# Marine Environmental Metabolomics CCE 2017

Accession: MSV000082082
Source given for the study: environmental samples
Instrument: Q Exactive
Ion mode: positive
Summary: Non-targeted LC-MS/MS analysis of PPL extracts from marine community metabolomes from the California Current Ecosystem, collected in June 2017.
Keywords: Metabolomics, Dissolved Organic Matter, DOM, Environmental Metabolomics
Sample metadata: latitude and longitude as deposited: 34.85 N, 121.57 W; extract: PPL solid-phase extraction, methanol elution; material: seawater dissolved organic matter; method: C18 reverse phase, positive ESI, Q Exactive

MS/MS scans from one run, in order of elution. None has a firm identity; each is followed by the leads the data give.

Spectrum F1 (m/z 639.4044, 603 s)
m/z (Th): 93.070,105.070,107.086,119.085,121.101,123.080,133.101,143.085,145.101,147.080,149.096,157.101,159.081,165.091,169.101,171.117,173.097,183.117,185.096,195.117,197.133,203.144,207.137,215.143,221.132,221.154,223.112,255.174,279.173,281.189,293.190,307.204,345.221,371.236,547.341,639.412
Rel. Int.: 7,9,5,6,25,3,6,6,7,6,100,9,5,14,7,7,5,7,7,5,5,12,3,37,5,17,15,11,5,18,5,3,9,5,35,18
ion: C7H9+,C8H9+,C8H11+,C9H11+,C9H13+,-,C10H13+,C11H11+,C11H13+,C10H11O+,C10H13O+,-,C11H11O+,C10H13O2+,C13H13+,C13H15+,C12H13O+,C14H15+,C13H13O+,C15H15+,C15H17+,C14H19O+,-,C15H19O+,C17H17+,C14H21O2+,C16H15O+,C18H23O+,-,C20H25O+,C21H25O+,-,C25H29O+,-,C35H47O5+ (C7H8 lost),C42H55O5+ (precursor)
-> Best ion formula, uncertain: C42H55O5+. (p = 0.58)

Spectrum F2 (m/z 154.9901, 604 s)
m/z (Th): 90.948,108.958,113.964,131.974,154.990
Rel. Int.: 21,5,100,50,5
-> Likely inorganic or metal-containing ion. (p = 0.80)

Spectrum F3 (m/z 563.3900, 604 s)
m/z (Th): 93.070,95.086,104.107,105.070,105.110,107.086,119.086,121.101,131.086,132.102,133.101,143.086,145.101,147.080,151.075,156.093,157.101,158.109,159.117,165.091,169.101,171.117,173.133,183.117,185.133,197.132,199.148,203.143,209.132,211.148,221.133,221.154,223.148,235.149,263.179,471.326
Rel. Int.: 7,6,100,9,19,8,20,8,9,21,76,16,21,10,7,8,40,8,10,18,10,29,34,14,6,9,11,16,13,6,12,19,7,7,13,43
ion: C7H9+,C7H11+,-,C8H9+,-,C8H11+,C9H11+,C9H13+,C10H11+,-,C10H13+,C11H11+,C11H13+,C10H11O+,C9H11O2+,-,-,-,C12H15+,C10H13O2+,C13H13+,C13H15+,C13H17+,C14H15+,C14H17+,C15H17+,C15H19+,C14H19O+,C16H17+,C16H19+,C17H17+,C14H21O2+,C17H19+,C18H19+,C20H23+,C33H43O2+ (C7H8 lost)
-> Best ion formula, uncertain: C40H51O2+. This scan alone may not settle the call. (p = 0.77)

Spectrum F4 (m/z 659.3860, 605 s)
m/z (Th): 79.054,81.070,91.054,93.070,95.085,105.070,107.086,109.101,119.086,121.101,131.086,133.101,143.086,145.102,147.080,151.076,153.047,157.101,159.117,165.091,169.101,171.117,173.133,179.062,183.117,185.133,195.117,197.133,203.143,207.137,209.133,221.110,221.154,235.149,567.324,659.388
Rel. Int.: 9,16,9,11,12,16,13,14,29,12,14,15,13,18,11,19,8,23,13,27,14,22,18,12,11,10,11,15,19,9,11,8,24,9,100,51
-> Small ions: 173.133 C13H17+, 171.117 C13H15+, 169.101 C13H13+, 165.091 C10H13O2+, 159.117 C12H15+, 151.076 C9H11O2+, 145.102 C11H13+, 143.086 C11H11+, 133.101 C10H13+, 131.086 C10H11+, 121.101 C9H13+, 119.086 C9H11+, 109.101 C8H13+, 107.086 C8H11+, 105.070 C8H9+, 95.085 C7H11+, 93.070 C7H9+, 91.054 C7H7+, 81.070 C6H9+, 79.054 C6H7+. Formula candidates: C41H56O5P+ 0.20; C31H55N4O11+ 0.17. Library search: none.

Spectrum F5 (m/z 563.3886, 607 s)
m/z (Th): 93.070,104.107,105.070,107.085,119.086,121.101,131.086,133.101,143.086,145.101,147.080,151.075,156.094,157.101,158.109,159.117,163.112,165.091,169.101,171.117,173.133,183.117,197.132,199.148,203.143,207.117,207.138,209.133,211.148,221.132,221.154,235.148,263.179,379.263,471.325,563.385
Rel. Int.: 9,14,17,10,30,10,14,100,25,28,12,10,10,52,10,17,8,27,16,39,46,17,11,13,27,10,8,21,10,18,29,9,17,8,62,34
ion: C7H9+,-,C8H9+,C8H11+,C9H11+,C9H13+,C10H11+,C10H13+,C11H11+,C11H13+,C10H11O+,C9H11O2+,C12H12+•,-,-,C12H15+,C11H15O+,C10H13O2+,C13H13+,C13H15+,C13H17+,C14H15+,C15H17+,C15H19+,C14H19O+,C16H15+,C13H19O2+,C16H17+,C16H19+,C17H17+,C14H21O2+,C18H19+,C20H23+,C26H35O2+ (C14H16 lost),C33H43O2+ (C7H8 lost),C40H51O2+ (precursor)
-> C40H51O2+; most likely C40H50O2 as [M+H]+. No structure assigned. (p = 0.80)

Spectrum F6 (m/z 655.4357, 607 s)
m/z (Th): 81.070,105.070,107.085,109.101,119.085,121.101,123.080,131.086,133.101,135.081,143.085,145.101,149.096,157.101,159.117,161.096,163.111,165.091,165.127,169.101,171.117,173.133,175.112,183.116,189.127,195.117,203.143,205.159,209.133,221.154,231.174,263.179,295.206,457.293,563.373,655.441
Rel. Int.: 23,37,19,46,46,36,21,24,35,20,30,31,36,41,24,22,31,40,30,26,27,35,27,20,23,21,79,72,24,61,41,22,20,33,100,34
ion: C6H9+,C8H9+,C8H11+,C8H13+,C9H11+,C9H13+,C8H11O+,C10H11+,C10H13+,C9H11O+,C11H11+,C11H13+,C10H13O+,-,C12H15+,C11H13O+,C11H15O+,C10H13O2+,C11H17O+,C13H13+,C13H15+,C13H17+,C12H15O+,C14H15+,C13H17O+,C15H15+,C14H19O+,C14H21O+,C16H17+,C14H21O2+,C16H23O+,C20H23+,C21H27O+,-,C36H51O5+ (C7H8 lost),C43H59O5+ (precursor)
-> Best ion formula, uncertain: C43H59O5+. (p = 0.58)

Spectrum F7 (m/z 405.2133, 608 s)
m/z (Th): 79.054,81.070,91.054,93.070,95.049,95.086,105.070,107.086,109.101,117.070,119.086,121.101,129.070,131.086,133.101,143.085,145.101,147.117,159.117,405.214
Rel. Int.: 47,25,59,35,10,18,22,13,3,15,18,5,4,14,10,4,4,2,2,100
ion: C6H7+,C6H9+,C7H7+,C7H9+,C6H7O+,C7H11+,C8H9+,C8H11+,C8H13+,C9H9+,C9H11+,C9H13+,C10H9+,C10H11+,C10H13+,C11H11+,C11H13+,-,-,C20H29N4O5+ (precursor)
-> Best ion formula, uncertain: C20H29N4O5+. This spectrum alone may not be enough to confirm it. (p = 0.70).
Chance of each structure for C20H28N4O5 [M+H]+: 0.07 CCC(C)C(NC(=O)C(CO)NC(=O)C(N)Cc1c[nH]c2ccccc12)C(=O)O | 0.03 CC(C)CC(NC(=O)C(CO)NC(=O)C(N)Cc1c[nH]c2ccccc12)C(=O)O | 0.90 not listed

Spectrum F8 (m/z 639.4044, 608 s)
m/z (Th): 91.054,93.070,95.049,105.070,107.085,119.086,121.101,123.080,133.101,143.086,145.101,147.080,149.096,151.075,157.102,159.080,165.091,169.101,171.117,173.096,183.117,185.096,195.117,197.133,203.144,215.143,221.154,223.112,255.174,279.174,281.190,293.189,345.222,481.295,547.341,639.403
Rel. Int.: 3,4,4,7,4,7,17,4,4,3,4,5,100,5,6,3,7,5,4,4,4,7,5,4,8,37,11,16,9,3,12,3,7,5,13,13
ion: -,-,-,C8H9+,C8H11+,C9H11+,C9H13+,C8H11O+,-,-,C11H13+,C10H11O+,C10H13O+,C9H11O2+,-,-,C10H13O2+,C13H13+,-,C12H13O+,-,C13H13O+,C15H15+,-,C14H19O+,C15H19O+,C14H21O2+,C16H15O+,C18H23O+,-,C20H25O+,-,C25H29O+,C30H41O5+ (C12H14 lost),C35H47O5+ (C7H8 lost),C42H55O5+ (precursor)
-> Best ion formula, uncertain: C42H55O5+. (p = 0.58)
